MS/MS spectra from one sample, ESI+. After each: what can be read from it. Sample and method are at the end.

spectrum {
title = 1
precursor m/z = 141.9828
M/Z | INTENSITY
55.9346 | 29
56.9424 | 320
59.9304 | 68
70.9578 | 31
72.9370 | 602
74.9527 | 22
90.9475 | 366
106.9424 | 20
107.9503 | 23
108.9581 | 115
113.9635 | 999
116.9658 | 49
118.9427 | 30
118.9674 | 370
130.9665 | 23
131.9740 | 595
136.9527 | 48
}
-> Likely inorganic or metal-containing ion. (p = 0.80). tR 524 s.

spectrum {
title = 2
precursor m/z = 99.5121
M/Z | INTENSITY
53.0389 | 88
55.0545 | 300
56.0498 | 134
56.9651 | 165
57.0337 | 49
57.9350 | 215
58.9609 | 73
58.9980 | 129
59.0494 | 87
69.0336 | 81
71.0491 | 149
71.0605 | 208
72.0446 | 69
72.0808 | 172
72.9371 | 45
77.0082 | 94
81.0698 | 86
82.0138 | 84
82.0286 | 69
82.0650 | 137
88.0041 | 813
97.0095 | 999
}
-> Not annotated. tR 536 s.

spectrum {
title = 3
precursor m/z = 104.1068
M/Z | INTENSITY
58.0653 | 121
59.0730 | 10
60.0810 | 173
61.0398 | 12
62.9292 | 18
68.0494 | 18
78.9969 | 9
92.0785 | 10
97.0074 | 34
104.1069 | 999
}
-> [M]+ of C5H14NO, probably Choline, C[N+](C)(C)CCO. Class: Organonitrogen compounds. (p = 0.71). tR 527 s.
Fragment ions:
58.0653: C3H8N+ dimethyliminium
60.0810: C3H10N+ protonated trimethylamine
104.1069: precursor
Structure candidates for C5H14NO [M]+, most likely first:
Choline, C[N+](C)(C)CCO, p=71%
something else, p=29%

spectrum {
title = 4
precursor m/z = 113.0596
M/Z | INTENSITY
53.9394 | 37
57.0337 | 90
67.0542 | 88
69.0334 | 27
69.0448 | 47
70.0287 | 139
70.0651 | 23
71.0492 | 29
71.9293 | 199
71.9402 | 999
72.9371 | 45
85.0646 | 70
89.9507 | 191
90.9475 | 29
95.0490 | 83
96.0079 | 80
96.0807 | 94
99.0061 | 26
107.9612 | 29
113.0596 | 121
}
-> C6H9O2+; most likely C6H8O2 as [M+H]+. No structure assigned. Much of the strong signal is not assigned to this ion. tR 528 s.

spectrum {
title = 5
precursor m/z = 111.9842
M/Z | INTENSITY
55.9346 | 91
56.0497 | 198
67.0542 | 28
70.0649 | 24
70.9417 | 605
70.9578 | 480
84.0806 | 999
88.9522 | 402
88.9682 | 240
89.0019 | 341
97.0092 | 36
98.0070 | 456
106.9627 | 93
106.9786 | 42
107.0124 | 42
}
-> Likely inorganic or metal-containing ion. (p = 0.80). tR 523 s.

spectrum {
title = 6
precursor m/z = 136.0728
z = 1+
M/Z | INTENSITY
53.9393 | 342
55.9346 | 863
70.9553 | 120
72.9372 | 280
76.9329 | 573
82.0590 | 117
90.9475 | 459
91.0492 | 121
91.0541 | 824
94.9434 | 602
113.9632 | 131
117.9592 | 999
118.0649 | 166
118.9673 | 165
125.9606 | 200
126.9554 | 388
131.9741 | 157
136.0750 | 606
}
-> Likely inorganic or metal-containing ion. (p = 0.80). tR 524 s.

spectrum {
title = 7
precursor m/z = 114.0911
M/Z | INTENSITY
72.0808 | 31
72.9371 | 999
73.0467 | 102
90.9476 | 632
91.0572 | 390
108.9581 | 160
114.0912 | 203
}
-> The ion is C6H12NO+. This ion alone may not settle the call. Much of the strong signal is not assigned to this ion. tR 533 s.

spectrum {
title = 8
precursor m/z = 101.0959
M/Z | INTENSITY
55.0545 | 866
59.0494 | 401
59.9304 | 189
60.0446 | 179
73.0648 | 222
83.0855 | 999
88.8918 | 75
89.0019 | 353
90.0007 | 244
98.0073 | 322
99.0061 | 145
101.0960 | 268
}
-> C6H13O+; most likely C6H12O as [M+H]+. No structure assigned. This scan alone may not settle the call. (p = 0.84). tR 529 s.
Fragment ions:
55.0545: C4H7+ (loss of C2H6O)
59.0494: C3H7O+ (loss of C3H6)
73.0648: C4H9O+ (loss of C2H4)
83.0855: C6H11+ (loss of H2O)
101.0960: precursor
Structure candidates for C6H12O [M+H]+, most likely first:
Ethyl isopropyl ketone, CCC(=O)C(C)C, p=11%
Methyl isobutyl ketone, CC(=O)CC(C)C, p=3%
something else, p=86%

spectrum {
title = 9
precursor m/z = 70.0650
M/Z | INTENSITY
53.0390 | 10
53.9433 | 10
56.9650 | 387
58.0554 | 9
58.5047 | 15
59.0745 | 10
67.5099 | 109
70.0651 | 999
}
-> Ion formula probably C4H8N+. May be an in-source fragment. tR 523 s.

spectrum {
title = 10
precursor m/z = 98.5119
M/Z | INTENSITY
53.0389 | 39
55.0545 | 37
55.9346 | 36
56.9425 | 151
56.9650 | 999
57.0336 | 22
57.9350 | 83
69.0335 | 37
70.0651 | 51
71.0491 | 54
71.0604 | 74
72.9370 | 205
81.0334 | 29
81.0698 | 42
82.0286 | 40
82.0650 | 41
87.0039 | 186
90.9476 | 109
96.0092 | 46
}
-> No confident match or formula. tR 527 s.

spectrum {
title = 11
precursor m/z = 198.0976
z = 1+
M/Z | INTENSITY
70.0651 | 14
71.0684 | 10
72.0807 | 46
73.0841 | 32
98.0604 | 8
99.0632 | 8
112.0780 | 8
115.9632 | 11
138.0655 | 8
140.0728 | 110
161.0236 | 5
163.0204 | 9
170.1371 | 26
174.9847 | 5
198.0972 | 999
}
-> Fragments with one fitting formula: 138.0655 C6H8N3O+. tR 536 s.

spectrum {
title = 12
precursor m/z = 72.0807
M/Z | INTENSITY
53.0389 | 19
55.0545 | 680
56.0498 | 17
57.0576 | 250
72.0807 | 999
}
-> C4H10N+; most likely C4H9N as [M+H]+. No structure assigned. (p = 0.92). tR 531 s.
Fragment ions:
55.0545: C4H7+ (loss of NH3)
72.0807: precursor
Structure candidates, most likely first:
Pyrrolidine, C1CCNC1 as [M+H]+, p=38%
1-amino-2-methylpropan-2-ol, CC(C)(O)CN as [M+H-H2O]+, p=5%
something else, p=57%

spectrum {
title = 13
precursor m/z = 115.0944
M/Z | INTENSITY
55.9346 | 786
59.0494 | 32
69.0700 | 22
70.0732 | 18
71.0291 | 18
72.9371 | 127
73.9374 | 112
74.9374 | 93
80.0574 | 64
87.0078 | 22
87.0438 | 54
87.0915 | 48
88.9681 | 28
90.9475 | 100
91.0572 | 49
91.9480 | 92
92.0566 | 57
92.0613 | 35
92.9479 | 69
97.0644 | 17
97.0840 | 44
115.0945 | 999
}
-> Ion formula probably C6H12NO+. The selected precursor is its M+1 isotope peak. tR 524 s.

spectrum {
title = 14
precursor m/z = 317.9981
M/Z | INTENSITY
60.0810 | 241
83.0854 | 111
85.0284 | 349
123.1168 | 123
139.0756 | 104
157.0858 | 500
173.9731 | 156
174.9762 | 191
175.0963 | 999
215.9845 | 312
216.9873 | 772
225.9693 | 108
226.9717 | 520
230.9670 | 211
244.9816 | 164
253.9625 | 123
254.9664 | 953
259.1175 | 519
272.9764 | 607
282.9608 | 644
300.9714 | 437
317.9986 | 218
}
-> Likely inorganic or metal-containing ion. This scan alone may not settle the call. (p = 0.78). tR 532 s.

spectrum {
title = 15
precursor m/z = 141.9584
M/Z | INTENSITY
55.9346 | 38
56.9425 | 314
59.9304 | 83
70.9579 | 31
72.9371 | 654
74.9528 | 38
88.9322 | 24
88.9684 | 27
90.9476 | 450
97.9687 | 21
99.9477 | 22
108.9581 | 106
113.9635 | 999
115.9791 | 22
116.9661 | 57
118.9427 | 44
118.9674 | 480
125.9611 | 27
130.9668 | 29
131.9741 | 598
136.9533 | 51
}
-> Likely inorganic or metal-containing ion. (p = 0.80). tR 532 s.

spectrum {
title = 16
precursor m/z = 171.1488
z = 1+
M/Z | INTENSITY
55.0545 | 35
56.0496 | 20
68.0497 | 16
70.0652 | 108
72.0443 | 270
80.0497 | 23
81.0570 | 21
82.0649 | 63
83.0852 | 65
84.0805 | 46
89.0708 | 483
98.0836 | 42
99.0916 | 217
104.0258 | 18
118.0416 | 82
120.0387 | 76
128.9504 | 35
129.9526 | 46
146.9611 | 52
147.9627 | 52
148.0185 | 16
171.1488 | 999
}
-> Tentatively 3-Cyclohexyl-1,1-dimethylurea, CN(C)C(=O)NC1CCCCC1 or a related isomer (C9H18N2O, [M+H]+). (p = 0.56). tR 525 s.
Fragment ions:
55.0545: C4H7+
56.0496: C3H6N+
70.0652: C4H8N+
72.0443: C3H6NO+ (loss of C6H13N)
80.0497: C5H6N+ (loss of C4H13NO)
82.0649: C5H8N+ (loss of C4H11NO)
83.0852: C6H11+ (loss of C3H8N2O)
84.0805: C5H10N+ (loss of C4H9NO)
89.0708: C3H9N2O+ (loss of C6H10)
99.0916: C5H11N2+ (loss of C4H8O)
171.1488: precursor
Structure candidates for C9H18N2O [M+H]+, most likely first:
3-Cyclohexyl-1,1-dimethylurea, CN(C)C(=O)NC1CCCCC1, p=46%
something else, p=54%

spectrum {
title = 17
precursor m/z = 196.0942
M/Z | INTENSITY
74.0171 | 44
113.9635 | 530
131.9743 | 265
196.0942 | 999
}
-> Likely inorganic or metal-containing ion. This scan alone may not settle the call. (p = 0.78). tR 528 s.

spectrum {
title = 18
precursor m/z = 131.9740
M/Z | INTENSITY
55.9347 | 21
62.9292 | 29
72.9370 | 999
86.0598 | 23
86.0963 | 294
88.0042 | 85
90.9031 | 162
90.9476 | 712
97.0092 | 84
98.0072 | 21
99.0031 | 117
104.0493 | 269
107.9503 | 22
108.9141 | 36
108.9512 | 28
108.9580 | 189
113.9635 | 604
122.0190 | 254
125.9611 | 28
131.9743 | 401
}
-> Likely inorganic or metal-containing ion. (p = 0.80). tR 529 s.

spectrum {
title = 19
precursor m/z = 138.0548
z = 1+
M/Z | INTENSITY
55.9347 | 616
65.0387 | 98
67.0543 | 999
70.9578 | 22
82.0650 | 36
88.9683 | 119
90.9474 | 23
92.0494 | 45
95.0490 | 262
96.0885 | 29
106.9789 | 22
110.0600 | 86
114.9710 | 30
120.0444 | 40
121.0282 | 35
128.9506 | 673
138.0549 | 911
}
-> The ion is C7H8NO2+. May be an in-source fragment. tR 531 s.

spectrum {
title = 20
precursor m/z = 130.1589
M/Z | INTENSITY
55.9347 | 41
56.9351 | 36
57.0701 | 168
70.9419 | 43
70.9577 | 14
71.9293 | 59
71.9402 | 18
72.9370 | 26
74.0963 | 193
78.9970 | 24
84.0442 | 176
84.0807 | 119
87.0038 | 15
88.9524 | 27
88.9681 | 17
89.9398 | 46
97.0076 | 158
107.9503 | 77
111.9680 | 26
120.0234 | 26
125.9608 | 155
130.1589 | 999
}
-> Ion formula probably C8H20N+. tR 535 s.

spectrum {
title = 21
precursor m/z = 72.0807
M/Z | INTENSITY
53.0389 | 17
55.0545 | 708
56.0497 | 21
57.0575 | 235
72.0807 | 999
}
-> The ion is C4H10N+. (p = 1.00). tR 524 s.
Fragment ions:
55.0545: C4H7+ (loss of NH3)
72.0807: precursor

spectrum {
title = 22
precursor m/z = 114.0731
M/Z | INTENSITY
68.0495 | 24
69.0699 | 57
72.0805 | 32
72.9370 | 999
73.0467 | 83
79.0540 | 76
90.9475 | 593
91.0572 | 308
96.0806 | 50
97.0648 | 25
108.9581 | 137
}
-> Not annotated. tR 526 s.

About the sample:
Organism: Homo sapiens
Run details: material: plasma; method: LC-MS/MS positive, data-dependent MS2 setting IE2
Title: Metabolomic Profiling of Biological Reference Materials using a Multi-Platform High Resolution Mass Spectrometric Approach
